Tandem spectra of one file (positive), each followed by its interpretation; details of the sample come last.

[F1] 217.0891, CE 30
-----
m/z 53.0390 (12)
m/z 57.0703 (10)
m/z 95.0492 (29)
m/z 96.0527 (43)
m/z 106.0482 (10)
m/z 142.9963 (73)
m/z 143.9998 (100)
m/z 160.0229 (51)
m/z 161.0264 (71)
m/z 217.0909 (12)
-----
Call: Likely magnesium adduct ion: MgC4H16N3O4Na+. RT = 6.7 min

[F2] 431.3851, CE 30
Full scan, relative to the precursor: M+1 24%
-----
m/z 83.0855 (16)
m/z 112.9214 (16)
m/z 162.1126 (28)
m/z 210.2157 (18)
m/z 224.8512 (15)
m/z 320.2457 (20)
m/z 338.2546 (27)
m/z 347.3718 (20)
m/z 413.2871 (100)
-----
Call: Fragments with one fitting formula: 162.1126 C7H16NO3+, 83.0855 C6H11+. RT = 6.7 min

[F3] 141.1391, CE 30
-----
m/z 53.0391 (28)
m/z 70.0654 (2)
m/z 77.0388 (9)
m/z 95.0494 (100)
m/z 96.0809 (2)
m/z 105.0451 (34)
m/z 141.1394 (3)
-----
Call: Ion C8H17N2+, likely [M+H]+ of C8H16N2; structure open. Much of the strong signal is not assigned to this ion. The spectrum may be mixed. RT = 6.7 min

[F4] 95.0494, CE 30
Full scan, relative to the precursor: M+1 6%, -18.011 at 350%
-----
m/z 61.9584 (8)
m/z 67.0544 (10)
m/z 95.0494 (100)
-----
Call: Tentatively Phenol, Oc1ccccc1 (C6H6O, [M+H]+). A better scan would help confirm this. RT = 6.8 min.
Peak formulas, by exact mass: 67.0544 C5H7+ (loss of CO); 95.0494 C6H7O+ precursor
Chance of each structure for C6H6O [M+H]+: Phenol, Oc1ccccc1: 0.64; bicyclo[2.2.0]hex-5-en-2-one, O=C1CC2C=CC12: 0.03; something else: 0.33

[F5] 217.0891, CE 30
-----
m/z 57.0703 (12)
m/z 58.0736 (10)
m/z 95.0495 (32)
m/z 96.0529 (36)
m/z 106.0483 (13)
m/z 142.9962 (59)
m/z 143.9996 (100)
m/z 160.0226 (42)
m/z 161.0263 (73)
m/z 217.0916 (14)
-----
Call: Likely magnesium adduct ion: MgC4H16N3O4Na+. RT = 6.8 min

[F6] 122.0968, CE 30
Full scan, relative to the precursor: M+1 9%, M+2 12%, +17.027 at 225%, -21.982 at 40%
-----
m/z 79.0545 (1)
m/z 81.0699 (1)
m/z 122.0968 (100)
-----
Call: Composition C8H12N+; not identified further. A better scan would help confirm this. RT = 6.8 min.
Peak formulas, by exact mass: 79.0545 C6H7+ (loss of C2H5N); 81.0699 C6H9+ (loss of C2H3N); 122.0968 C8H12N+ precursor

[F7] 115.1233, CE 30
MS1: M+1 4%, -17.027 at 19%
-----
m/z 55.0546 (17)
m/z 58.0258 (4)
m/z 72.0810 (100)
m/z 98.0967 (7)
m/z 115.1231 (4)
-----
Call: Ion C6H15N2+, likely [M+H]+ of C6H14N2; structure open. RT = 6.8 min.
Peak formulas, by exact mass: 55.0546 C4H7+ (loss of C2H8N2); 72.0810 C4H10N+ (loss of C2H5N); 98.0967 C6H12N+ (loss of NH3); 115.1231 C6H15N2+ precursor
Chance of each structure for C6H14N2 [M+H]+: 2,4,5-trimethylimidazolidine, CC1NC(C)C(C)N1: 0.04; 2-methyl-1,3-diazepane, CC1NCCCCN1: 0.04; N'-ethenylbutane-1,4-diamine, C=CNCCCCN: 0.04; 2-(aziridin-1-yl)-2-methylpropan-1-amine, CC(C)(CN)N1CC1: 0.03; something else: 0.85

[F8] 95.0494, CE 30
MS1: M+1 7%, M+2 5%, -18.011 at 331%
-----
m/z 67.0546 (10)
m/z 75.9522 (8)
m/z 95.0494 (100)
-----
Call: Composition C6H7O+; not identified further. A better scan would help confirm this. RT = 6.8 min.
Peak formulas, by exact mass: 67.0546 C5H7+ (loss of CO); 95.0494 C6H7O+ precursor
Chance of each structure: 2-ethynylbut-3-enal, C#CC(C=C)C=O as [M+H]+: 0.06; 5-Methylfurfuryl alcohol, Cc1ccc(CO)o1 as [M+H-H2O]+: 0.04; 2-propa-1,2-dienylcyclopropan-1-one, C=C=CC1CC1=O as [M+H]+: 0.04; something else: 0.86

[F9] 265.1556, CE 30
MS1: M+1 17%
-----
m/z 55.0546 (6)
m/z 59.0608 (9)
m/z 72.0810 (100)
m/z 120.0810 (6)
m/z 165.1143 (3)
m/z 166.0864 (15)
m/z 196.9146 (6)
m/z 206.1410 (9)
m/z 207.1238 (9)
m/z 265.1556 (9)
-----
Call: [M+H]+ of C14H20N2O3; probably Valylphenylalanine, CC(C)C(N)C(=O)NC(Cc1ccccc1)C(=O)O or a near isomer. RT = 6.8 min.
Peak formulas, by exact mass: 55.0546 C4H7+; 59.0608 C2H7N2+; 72.0810 C4H10N+; 120.0810 C8H10N+; 166.0864 C9H12NO2+ (loss of C5H9NO); 265.1556 C14H21N2O3+ precursor
Chance of each structure for C14H20N2O3 [M+H]+: Valylphenylalanine, CC(C)C(N)C(=O)NC(Cc1ccccc1)C(=O)O: 0.75; something else: 0.25

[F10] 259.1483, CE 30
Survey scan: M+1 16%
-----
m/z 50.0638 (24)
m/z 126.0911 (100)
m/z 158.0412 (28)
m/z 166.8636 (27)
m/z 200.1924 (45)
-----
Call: Composition C12H23N2O2S+; not identified further. A better scan would help confirm this. RT = 6.8 min

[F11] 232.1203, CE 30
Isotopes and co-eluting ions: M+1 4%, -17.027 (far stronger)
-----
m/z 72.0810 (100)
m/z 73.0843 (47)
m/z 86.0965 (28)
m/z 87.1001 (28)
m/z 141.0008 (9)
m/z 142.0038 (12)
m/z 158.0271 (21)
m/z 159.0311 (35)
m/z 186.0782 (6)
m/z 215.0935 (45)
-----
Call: Mass differences fit NH3 to 215.0935. Fragments with one fitting formula: 86.0965 C5H12N+, 72.0810 C4H10N+. RT = 6.8 min

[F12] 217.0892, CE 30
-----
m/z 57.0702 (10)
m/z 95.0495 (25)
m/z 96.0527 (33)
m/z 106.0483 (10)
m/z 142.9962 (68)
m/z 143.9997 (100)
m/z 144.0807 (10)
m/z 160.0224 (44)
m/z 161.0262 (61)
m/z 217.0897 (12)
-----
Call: Likely magnesium adduct ion: MgC4H16N3O4Na+. RT = 6.8 min

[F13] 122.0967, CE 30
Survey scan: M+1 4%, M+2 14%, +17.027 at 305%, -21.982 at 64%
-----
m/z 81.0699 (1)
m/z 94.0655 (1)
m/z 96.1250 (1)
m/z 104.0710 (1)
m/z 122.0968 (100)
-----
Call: Composition C8H12N+; not identified further. RT = 6.8 min

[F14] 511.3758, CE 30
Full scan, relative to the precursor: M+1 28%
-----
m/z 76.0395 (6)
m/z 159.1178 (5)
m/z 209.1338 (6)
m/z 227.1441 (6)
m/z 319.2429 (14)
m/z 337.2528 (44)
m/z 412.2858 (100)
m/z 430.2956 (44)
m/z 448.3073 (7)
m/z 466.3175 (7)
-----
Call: Ion C28H51N2O6+, likely [M+NH4]+ of C28H47NO6; structure open. Likely class: Steroids and steroid derivatives. RT = 6.8 min.
Peak formulas, by exact mass: 76.0395 C2H6NO2+; 159.1178 C12H15+; 209.1338 C16H17+; 227.1441 C16H19O+; 412.2858 C26H38NO3+ (loss of C2H13NO3); 430.2956 C26H40NO4+ (loss of C2H11NO2); 448.3073 C26H42NO5+ (loss of C2H9NO); 466.3175 C26H44NO6+ (loss of C2H7N)
Chance of each structure for C28H47NO6 [M+NH4]+: CCOC(=O)CNC(=O)CCC(C)C1CCC2C3C(O)CC4CC(O)CCC4(C)C3CC(O)C12C: 0.30; something else: 0.70

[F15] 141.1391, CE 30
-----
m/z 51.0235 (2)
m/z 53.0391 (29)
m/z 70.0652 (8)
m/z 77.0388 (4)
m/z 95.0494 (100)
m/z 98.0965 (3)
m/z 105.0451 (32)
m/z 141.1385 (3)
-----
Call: Ion C8H17N2+, likely [M+H]+ of C8H16N2; structure open. Much of the strong signal is not assigned to this ion. The spectrum may be mixed. RT = 6.9 min

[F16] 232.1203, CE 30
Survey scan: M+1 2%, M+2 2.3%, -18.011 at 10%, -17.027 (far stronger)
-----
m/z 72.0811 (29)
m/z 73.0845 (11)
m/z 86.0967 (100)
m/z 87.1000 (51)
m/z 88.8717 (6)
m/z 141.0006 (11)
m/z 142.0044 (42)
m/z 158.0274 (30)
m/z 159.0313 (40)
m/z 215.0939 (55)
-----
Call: Mass differences fit NH3 to 215.0939. Fragments with one fitting formula: 86.0967 C5H12N+, 72.0811 C4H10N+. RT = 6.9 min

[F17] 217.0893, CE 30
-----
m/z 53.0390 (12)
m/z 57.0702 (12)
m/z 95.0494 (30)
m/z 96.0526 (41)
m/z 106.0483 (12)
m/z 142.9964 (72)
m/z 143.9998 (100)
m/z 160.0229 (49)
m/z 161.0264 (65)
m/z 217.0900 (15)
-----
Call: Likely magnesium adduct ion: MgC4H16N3O4Na+. RT = 6.9 min

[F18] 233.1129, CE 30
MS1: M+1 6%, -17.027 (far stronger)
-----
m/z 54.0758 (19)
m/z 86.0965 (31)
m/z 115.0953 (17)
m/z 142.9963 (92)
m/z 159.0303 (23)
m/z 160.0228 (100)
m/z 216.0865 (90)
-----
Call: Mass differences fit NH3 to 216.0865. Fragments with one fitting formula: 86.0965 C5H12N+. RT = 6.9 min

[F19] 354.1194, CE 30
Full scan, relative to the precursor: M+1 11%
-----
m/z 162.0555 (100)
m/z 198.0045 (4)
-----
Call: [M+H]+ of C16H19NO8; a weak lead is Nc1cc(C=CC(=O)OC2CC(O)(C(=O)O)CC(O)C2O)ccc1O or something close to it. RT = 6.9 min.
Peak formulas, by exact mass: 162.0555 C9H8NO2+
Chance of each structure for C16H19NO8 [M+H]+: Nc1cc(C=CC(=O)OC2CC(O)(C(=O)O)CC(O)C2O)ccc1O: 0.25; Nc1ccc(C=CC(=O)OC2CC(O)(C(=O)O)CC(O)C2O)cc1O: 0.12; Nc1cc(C=CC(=O)OC2C(O)CC(O)(C(=O)O)CC2O)ccc1O: 0.03; something else: 0.60

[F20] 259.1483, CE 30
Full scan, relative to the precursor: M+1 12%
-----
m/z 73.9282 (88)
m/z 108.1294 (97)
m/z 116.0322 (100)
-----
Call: Composition C12H23N2O2S+; not identified further. A better scan would help confirm this. Much of the strong signal is not assigned to this ion. RT = 6.9 min

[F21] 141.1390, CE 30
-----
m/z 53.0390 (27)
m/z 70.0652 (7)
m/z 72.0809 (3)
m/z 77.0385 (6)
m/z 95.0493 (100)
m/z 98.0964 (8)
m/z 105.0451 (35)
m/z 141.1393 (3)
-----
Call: Ion C8H17N2+, likely [M+H]+ of C8H16N2; structure open. Much of the strong signal is not assigned to this ion. The spectrum may be mixed. RT = 6.9 min

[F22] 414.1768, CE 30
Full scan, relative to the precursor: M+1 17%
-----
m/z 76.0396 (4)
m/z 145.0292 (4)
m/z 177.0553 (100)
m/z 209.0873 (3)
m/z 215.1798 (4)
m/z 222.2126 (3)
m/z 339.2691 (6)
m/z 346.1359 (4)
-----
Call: Tentative composition C19H28NO9+. RT = 7.0 min.
Peak formulas, by exact mass: 177.0553 C10H9O3+; 215.1798 C16H23+

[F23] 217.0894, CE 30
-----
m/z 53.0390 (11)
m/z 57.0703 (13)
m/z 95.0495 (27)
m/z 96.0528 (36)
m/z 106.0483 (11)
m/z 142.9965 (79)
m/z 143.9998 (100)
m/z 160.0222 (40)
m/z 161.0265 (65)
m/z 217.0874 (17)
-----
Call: Likely magnesium adduct ion: MgC4H16N3O4Na+. RT = 7.0 min

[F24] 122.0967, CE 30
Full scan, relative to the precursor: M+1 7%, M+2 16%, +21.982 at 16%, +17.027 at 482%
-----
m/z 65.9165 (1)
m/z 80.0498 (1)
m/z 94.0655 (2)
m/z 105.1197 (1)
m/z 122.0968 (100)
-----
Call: Ion C8H12N+, likely [M+H]+ of C8H11N; structure open. RT = 7.0 min.
Peak formulas, by exact mass: 80.0498 C5H6N+ (loss of C3H6); 94.0655 C6H8N+ (loss of C2H4); 122.0968 C8H12N+ precursor
Chance of each structure for C8H11N [M+H]+: N-ethylaniline, CCNc1ccccc1: 0.26; 2-Ethylaniline, CCc1ccccc1N: 0.07; 2-[(E)-but-2-enyl]-1H-pyrrole, CC=CCc1ccc[nH]1: 0.04; 1-but-3-en-1-ynylpyrrolidine, C=CC#CN1CCCC1: 0.04; something else: 0.59

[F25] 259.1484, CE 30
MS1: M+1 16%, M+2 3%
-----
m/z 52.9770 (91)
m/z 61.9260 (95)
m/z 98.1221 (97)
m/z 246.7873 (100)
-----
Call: Composition C12H23N2O2S+; not identified further. A better scan would help confirm this. Much of the strong signal is not assigned to this ion. RT = 7.0 min

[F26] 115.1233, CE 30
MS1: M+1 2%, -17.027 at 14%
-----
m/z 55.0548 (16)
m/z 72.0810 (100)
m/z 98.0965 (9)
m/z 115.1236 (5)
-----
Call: Ion C6H15N2+, likely [M+H]+ of C6H14N2; structure open. RT = 7.0 min.
Peak formulas, by exact mass: 55.0548 C4H7+ (loss of C2H8N2); 72.0810 C4H10N+ (loss of C2H5N); 98.0965 C6H12N+ (loss of NH3); 115.1236 C6H15N2+ precursor
Chance of each structure for C6H14N2 [M+H]+: 2,4,5-trimethylimidazolidine, CC1NC(C)C(C)N1: 0.04; 2-methyl-1,3-diazepane, CC1NCCCCN1: 0.04; N'-ethenylbutane-1,4-diamine, C=CNCCCCN: 0.04; 2-(aziridin-1-yl)-2-methylpropan-1-amine, CC(C)(CN)N1CC1: 0.03; something else: 0.85

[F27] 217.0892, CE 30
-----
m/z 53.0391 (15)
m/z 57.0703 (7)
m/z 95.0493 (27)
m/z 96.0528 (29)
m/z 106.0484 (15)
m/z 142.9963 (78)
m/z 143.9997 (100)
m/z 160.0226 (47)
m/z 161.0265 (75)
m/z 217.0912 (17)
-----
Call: Likely magnesium adduct ion: MgC4H16N3O4Na+. RT = 7.0 min

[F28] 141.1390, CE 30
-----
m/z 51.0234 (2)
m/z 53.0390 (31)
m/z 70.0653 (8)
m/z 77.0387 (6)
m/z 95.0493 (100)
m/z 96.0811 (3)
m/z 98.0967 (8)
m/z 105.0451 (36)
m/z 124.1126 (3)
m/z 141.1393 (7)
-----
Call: Ion C8H17N2+, likely [M+H]+ of C8H16N2; structure open. Much of the strong signal is not assigned to this ion. The spectrum may be mixed. RT = 7.0 min

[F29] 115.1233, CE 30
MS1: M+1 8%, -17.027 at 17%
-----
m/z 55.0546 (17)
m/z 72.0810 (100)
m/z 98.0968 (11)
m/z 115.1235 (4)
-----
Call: Ion C6H15N2+, likely [M+H]+ of C6H14N2; structure open. RT = 7.0 min.
Peak formulas, by exact mass: 55.0546 C4H7+ (loss of C2H8N2); 72.0810 C4H10N+ (loss of C2H5N); 98.0968 C6H12N+ (loss of NH3); 115.1235 C6H15N2+ precursor
Chance of each structure for C6H14N2 [M+H]+: 2,4,5-trimethylimidazolidine, CC1NC(C)C(C)N1: 0.04; 2-methyl-1,3-diazepane, CC1NCCCCN1: 0.04; N'-ethenylbutane-1,4-diamine, C=CNCCCCN: 0.04; 2-(aziridin-1-yl)-2-methylpropan-1-amine, CC(C)(CN)N1CC1: 0.03; something else: 0.85

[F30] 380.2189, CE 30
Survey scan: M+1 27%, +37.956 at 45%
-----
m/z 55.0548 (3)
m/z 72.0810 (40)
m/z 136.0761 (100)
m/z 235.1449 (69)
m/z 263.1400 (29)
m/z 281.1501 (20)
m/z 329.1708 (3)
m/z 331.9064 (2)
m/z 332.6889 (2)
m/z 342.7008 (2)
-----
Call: [M+H]+ of C19H29N3O5; a weak lead is Val-tyr-val, CC(C)C(N)C(=O)NC(Cc1ccc(O)cc1)C(=O)NC(C(=O)O)C(C)C or something close to it. RT = 7.0 min.
Peak formulas, by exact mass: 72.0810 C4H10N+; 136.0761 C8H10NO+; 235.1449 C13H19N2O2+; 263.1400 C14H19N2O3+; 281.1501 C14H21N2O4+ (loss of C5H9NO)
Chance of each structure for C19H29N3O5 [M+H]+: Val-tyr-val, CC(C)C(N)C(=O)NC(Cc1ccc(O)cc1)C(=O)NC(C(=O)O)C(C)C: 0.60; Tyr-Val-Val, CC(C)C(NC(=O)C(NC(=O)C(N)Cc1ccc(O)cc1)C(C)C)C(=O)O: 0.03; something else: 0.37

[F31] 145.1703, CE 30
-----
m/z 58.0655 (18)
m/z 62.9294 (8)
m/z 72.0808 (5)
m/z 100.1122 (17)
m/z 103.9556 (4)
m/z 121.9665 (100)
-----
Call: Tentative composition C8H21N2+. Much of the strong signal is not assigned to this ion. The spectrum may be mixed. RT = 7.1 min

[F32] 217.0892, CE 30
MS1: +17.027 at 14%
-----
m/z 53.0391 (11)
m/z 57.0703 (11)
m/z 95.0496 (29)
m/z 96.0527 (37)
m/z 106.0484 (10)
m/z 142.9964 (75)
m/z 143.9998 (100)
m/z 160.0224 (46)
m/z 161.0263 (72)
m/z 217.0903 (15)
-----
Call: Likely magnesium adduct ion: MgC4H16N3O4Na+. RT = 7.1 min

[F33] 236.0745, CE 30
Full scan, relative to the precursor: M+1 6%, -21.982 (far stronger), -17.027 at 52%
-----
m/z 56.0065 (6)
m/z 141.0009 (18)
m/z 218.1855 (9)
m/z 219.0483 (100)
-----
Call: Tentative composition C12H14NO2S+. RT = 7.1 min.
Peak formulas, by exact mass: 141.0009 C6H5O2S+ (loss of C6H9N); 219.0483 C12H11O2S+ (loss of NH3)

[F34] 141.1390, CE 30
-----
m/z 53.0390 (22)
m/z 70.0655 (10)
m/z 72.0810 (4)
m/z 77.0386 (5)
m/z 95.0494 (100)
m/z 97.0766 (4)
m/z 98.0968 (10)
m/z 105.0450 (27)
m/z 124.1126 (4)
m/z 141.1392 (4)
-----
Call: Ion C8H17N2+, likely [M+H]+ of C8H16N2; structure open. Much of the strong signal is not assigned to this ion. The spectrum may be mixed. RT = 7.1 min

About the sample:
Organism or sample type: Homo sapiens
Instrument: Thermo Q Exactive Plus Orbitrap
Sample: material: jejunum lumen supernatant; time: time point 9; method: HILIC, positive mode; factor: Time point 9
Study: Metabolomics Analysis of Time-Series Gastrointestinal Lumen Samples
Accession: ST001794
